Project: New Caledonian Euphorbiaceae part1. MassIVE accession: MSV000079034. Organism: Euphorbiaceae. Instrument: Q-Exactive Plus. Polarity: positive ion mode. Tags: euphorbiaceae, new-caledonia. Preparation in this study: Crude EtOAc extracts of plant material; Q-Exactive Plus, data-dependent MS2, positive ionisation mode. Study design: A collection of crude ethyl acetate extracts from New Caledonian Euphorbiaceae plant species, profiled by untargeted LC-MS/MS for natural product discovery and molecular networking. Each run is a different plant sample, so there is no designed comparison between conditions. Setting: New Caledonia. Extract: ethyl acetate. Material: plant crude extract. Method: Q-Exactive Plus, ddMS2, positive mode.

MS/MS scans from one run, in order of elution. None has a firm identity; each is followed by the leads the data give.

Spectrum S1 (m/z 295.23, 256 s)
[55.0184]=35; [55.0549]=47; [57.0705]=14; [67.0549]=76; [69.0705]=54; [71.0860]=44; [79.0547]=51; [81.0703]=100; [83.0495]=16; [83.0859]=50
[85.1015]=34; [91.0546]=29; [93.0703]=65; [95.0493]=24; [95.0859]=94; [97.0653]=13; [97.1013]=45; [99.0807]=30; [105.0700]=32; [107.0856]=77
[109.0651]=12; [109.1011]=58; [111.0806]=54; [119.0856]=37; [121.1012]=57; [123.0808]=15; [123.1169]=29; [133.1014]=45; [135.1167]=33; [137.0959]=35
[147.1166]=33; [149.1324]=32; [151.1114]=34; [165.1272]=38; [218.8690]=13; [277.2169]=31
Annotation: By mass alone: 95.0859 C7H11+, 95.0493 C6H7O+, 93.0703 C7H9+, 91.0546 C7H7+, 85.1015 C6H13+, 83.0859 C6H11+, 83.0495 C5H7O+, 81.0703 C6H9+, 79.0547 C6H7+, 71.0860 C5H11+, 69.0705 C5H9+, 67.0549 C5H7+, 57.0705 C4H9+, 55.0549 C4H7+, 55.0184 C3H3O+. Possible markers: 91.0546 (benzyl or tropylium). No confident formula. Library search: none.

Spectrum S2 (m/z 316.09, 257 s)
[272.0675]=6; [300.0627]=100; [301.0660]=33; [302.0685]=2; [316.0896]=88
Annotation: Ion C17H15O6+, likely [M+H]+ of C17H14O6; structure open. Likely class: Flavonoids. The selected precursor is its M+1 isotope peak.

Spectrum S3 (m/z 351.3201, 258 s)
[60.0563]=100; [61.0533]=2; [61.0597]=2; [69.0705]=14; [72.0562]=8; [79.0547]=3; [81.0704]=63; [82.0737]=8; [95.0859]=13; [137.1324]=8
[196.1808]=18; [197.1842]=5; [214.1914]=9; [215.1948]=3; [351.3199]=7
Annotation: Best ion formula, uncertain: C21H40N3O+. The selected precursor is its M+1 isotope peak.

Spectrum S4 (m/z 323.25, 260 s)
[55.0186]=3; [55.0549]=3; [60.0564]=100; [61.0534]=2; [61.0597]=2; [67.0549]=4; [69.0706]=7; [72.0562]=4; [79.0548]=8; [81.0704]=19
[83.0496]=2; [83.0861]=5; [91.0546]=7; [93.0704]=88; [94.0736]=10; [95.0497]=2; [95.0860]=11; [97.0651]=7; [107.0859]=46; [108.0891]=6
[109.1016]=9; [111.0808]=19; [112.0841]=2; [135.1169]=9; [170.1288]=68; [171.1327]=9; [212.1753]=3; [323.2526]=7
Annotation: By mass alone: 111.0808 C7H11O+, 109.1016 C8H13+, 107.0859 C8H11+, 97.0651 C6H9O+, 95.0860 C7H11+, 93.0704 C7H9+, 91.0546 C7H7+, 83.0861 C6H11+, 81.0704 C6H9+, 79.0548 C6H7+, 69.0706 C5H9+. No confident formula. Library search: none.

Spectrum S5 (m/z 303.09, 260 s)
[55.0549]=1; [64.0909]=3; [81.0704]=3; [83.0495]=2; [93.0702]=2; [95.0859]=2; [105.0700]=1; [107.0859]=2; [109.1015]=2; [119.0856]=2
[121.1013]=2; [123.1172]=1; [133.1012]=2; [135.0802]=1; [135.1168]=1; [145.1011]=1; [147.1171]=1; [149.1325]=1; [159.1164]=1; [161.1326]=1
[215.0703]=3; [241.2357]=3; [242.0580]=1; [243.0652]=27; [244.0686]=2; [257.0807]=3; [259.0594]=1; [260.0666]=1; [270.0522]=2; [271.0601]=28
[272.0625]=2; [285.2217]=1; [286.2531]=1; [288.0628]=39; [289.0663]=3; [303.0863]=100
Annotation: By mass alone: 107.0859 C8H11+, 81.0704 C6H9+. No confident formula. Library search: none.

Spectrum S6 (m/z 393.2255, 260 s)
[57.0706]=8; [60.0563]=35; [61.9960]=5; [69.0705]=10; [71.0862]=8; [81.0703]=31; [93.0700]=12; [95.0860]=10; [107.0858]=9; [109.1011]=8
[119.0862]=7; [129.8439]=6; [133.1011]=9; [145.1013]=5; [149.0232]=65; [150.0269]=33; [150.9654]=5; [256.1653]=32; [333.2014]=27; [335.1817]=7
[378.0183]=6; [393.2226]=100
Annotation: By mass alone: 145.1013 C11H13+, 119.0862 C9H11+, 109.1011 C8H13+, 107.0858 C8H11+, 95.0860 C7H11+, 93.0700 C7H9+, 81.0703 C6H9+, 71.0862 C5H11+, 69.0705 C5H9+, 57.0706 C4H9+. No confident formula. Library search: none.

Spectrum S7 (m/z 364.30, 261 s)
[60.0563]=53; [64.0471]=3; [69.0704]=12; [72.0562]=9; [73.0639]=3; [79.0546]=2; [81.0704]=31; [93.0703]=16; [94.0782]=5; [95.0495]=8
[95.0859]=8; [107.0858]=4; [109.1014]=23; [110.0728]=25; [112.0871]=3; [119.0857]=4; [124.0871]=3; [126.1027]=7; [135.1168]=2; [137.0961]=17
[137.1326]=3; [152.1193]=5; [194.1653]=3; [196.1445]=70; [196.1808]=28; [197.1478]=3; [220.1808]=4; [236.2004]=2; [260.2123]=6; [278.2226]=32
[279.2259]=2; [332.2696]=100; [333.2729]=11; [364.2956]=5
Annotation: By mass alone: 126.1027 C6H12N3+, 109.1014 C8H13+, 95.0859 C7H11+, 95.0495 C6H7O+, 93.0703 C7H9+, 81.0704 C6H9+, 69.0704 C5H9+. No confident formula. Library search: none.

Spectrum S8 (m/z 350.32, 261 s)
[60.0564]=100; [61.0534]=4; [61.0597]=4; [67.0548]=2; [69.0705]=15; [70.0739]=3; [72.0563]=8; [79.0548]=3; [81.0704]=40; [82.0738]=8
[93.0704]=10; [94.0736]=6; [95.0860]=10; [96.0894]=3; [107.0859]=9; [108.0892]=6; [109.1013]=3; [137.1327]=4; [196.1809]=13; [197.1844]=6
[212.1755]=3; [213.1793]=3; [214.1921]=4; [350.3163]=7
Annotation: By mass alone: 107.0859 C8H11+, 95.0860 C7H11+, 93.0704 C7H9+, 81.0704 C6H9+, 69.0705 C5H9+. No confident formula. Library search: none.

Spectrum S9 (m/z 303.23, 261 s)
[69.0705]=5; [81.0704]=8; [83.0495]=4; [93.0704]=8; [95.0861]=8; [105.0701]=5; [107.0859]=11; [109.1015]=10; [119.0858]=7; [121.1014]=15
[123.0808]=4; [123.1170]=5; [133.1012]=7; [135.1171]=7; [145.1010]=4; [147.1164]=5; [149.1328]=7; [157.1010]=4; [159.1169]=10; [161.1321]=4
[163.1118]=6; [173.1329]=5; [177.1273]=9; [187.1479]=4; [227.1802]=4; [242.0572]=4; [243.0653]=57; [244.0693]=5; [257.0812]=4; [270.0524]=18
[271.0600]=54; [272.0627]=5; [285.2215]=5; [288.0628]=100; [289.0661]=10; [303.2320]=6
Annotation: By mass alone: 159.1169 C12H15+, 149.1328 C11H17+, 109.1015 C8H13+, 107.0859 C8H11+, 95.0861 C7H11+, 93.0704 C7H9+, 81.0704 C6H9+, 69.0705 C5H9+. No confident formula. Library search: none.

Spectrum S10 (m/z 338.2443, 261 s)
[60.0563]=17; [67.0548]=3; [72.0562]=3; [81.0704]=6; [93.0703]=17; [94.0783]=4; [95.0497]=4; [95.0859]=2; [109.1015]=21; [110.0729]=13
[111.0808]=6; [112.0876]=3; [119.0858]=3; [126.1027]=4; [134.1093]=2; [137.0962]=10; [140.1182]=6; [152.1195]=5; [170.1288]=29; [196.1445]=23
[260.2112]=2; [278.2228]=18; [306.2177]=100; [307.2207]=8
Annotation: By mass alone: 170.1288 C8H16N3O+, 140.1182 C7H14N3+, 111.0808 C7H11O+, 109.1015 C8H13+, 93.0703 C7H9+, 81.0704 C6H9+. No confident formula. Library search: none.

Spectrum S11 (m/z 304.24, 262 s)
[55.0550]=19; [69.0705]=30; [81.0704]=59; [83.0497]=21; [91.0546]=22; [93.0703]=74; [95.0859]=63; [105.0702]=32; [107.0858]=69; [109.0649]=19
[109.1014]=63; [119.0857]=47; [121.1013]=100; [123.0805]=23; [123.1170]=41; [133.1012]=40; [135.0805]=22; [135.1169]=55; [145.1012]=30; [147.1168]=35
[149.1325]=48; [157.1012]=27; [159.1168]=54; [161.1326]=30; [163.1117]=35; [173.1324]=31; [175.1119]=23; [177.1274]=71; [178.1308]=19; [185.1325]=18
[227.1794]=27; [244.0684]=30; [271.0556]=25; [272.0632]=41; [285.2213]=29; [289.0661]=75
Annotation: By mass alone: 173.1324 C13H17+, 161.1326 C12H17+, 159.1168 C12H15+, 157.1012 C12H13+, 149.1325 C11H17+, 147.1168 C11H15+, 145.1012 C11H13+, 123.0805 C8H11O+, 119.0857 C9H11+, 109.1014 C8H13+, 109.0649 C7H9O+, 107.0858 C8H11+, 105.0702 C8H9+, 95.0859 C7H11+, 93.0703 C7H9+, 91.0546 C7H7+, 83.0497 C5H7O+, 81.0704 C6H9+, 69.0705 C5H9+, 55.0550 C4H7+. Possible markers: 91.0546 (benzyl or tropylium). No confident formula. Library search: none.

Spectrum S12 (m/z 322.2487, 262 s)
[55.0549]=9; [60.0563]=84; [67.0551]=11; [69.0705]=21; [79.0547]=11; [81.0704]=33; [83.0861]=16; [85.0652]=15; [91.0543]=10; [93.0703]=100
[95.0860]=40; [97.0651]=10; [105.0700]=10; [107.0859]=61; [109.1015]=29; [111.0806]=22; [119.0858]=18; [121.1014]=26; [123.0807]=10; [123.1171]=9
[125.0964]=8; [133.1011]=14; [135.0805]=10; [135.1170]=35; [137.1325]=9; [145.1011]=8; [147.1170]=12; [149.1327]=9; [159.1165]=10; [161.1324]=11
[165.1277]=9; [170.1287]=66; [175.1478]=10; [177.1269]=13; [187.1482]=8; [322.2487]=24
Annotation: By mass alone: 170.1287 C8H16N3O+, 165.1277 C11H17O+, 161.1324 C12H17+, 159.1165 C12H15+, 149.1327 C11H17+, 147.1170 C11H15+, 145.1011 C11H13+, 137.1325 C10H17+, 125.0964 C8H13O+, 123.0807 C8H11O+, 119.0858 C9H11+, 111.0806 C7H11O+, 109.1015 C8H13+, 107.0859 C8H11+, 105.0700 C8H9+, 97.0651 C6H9O+, 95.0860 C7H11+, 93.0703 C7H9+, 91.0543 C7H7+, 85.0652 C5H9O+, 83.0861 C6H11+, 81.0704 C6H9+, 79.0547 C6H7+, 69.0705 C5H9+, 67.0551 C5H7+, 55.0549 C4H7+. No confident formula. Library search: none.

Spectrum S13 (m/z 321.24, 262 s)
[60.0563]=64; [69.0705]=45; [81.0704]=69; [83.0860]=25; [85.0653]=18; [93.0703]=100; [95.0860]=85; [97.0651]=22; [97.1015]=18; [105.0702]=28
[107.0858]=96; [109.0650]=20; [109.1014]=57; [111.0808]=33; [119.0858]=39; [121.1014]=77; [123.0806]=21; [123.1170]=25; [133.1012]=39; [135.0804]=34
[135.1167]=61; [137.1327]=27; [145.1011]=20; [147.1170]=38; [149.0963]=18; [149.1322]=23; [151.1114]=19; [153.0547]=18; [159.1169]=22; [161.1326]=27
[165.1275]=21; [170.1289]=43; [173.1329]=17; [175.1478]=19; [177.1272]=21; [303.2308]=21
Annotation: By mass alone: 170.1289 C8H16N3O+, 137.1327 C10H17+, 119.0858 C9H11+, 111.0808 C7H11O+, 109.1014 C8H13+, 109.0650 C7H9O+, 107.0858 C8H11+, 105.0702 C8H9+, 97.1015 C7H13+, 97.0651 C6H9O+, 95.0860 C7H11+, 93.0703 C7H9+, 85.0653 C5H9O+, 83.0860 C6H11+, 81.0704 C6H9+, 69.0705 C5H9+. No confident formula. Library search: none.

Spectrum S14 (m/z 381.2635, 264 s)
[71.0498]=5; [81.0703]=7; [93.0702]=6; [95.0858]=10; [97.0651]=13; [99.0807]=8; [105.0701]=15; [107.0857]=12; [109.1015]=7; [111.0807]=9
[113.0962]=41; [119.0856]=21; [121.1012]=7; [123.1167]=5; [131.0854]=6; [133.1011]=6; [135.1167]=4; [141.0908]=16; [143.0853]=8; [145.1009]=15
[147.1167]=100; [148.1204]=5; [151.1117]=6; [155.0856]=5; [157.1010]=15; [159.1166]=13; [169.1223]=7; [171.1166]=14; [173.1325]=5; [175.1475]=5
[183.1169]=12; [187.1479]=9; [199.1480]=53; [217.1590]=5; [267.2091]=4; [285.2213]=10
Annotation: By mass alone: 173.1325 C13H17+, 171.1166 C13H15+, 159.1166 C12H15+, 157.1010 C12H13+, 147.1167 C11H15+, 145.1009 C11H13+, 143.0853 C11H11+, 131.0854 C10H11+, 119.0856 C9H11+, 113.0962 C7H13O+, 111.0807 C7H11O+, 109.1015 C8H13+, 107.0857 C8H11+, 105.0701 C8H9+, 99.0807 C6H11O+, 97.0651 C6H9O+, 95.0858 C7H11+, 93.0702 C7H9+, 81.0703 C6H9+, 71.0498 C4H7O+. No confident formula. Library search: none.

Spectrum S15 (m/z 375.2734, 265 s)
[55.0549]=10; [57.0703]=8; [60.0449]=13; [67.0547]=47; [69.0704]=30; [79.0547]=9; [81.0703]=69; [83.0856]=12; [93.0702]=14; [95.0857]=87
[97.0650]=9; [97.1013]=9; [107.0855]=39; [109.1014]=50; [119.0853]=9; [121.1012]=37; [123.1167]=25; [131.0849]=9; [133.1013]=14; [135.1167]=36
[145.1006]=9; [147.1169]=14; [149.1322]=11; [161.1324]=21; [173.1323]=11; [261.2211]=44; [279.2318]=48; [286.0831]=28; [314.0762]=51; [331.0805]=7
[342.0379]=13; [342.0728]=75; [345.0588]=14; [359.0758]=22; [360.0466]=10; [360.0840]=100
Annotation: By mass alone: 173.1323 C13H17+, 161.1324 C12H17+, 149.1322 C11H17+, 147.1169 C11H15+, 145.1006 C11H13+, 131.0849 C10H11+, 119.0853 C9H11+, 109.1014 C8H13+, 107.0855 C8H11+, 97.1013 C7H13+, 97.0650 C6H9O+, 95.0857 C7H11+, 93.0702 C7H9+, 83.0856 C6H11+, 81.0703 C6H9+, 79.0547 C6H7+, 69.0704 C5H9+, 67.0547 C5H7+, 60.0449 C2H6NO+, 57.0703 C4H9+, 55.0549 C4H7+. No confident formula. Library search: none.
